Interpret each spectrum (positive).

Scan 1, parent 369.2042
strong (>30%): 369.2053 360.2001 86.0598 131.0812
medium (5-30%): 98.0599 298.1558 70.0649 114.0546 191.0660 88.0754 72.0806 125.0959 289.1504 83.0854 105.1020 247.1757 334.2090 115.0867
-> Low-mass fragments fit 115.0867 C5H11N2O+, 105.1020 C4H13N2O+, 88.0754 C4H10NO+, 86.0598 C4H8NO+, 83.0854 C6H11+, 72.0806 C4H10N+, 70.0649 C4H8N+. Retention 3.5 min.

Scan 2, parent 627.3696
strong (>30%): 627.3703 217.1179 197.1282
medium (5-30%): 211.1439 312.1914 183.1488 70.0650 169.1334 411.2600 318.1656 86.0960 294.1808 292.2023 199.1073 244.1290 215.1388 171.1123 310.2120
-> Tentatively CCC(C)C(NC(=O)C1CCCN1C(=O)C(N)C(C)C)C(=O)NC(C(=O)N1CCCC1C(=O)NC(C(=O)O)C(C)O)C(C)O or a related isomer (C29H50N6O9, [M+H]+). Class: Polypeptides. Estimated probability 0.52. Retention 3.5 min.
Peak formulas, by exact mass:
70.0650 C4H8N+
86.0960 C5H12N+
169.1334 C9H17N2O+
171.1123 C8H15N2O2+
197.1282 C10H17N2O2+
199.1073 C9H15N2O3+
215.1388 C10H19N2O3+
244.1290 C10H18N3O4+
292.2023 C16H26N3O2+
294.1808 C15H24N3O3+
310.2120 C16H28N3O3+
312.1914 C15H26N3O4+
318.1656 C13H24N3O6+
627.3703 C29H51N6O9+ precursor
Possible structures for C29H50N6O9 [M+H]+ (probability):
CCC(C)C(NC(=O)C1CCCN1C(=O)C(N)C(C)C)C(=O)NC(C(=O)N1CCCC1C(=O)NC(C(=O)O)C(C)O)C(C)O 0.12
CC(C)CC(NC(=O)C1CCCN1C(=O)C(N)C(C)C)C(=O)NC(C(=O)N1CCCC1C(=O)NC(C(=O)O)C(C)O)C(C)O (in silico) 0.03
not listed 0.85

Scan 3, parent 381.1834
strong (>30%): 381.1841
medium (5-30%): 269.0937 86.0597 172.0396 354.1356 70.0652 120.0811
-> Low-mass fragments fit 120.0811 C8H10N+, 86.0597 C4H8NO+, 70.0652 C4H8N+. Formula candidates: C19H29N2O4S+, score 0.20. Retention 3.6 min.

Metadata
Source: Burkholderia multivorans
MS platform: impact II
Strain: CF2
Medium: LB
Extract: solid-phase extraction
Treatment: untreated control
Time: 48 h
Dataset: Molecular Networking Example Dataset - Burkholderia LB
Keywords: Burkholderia, ornibactin
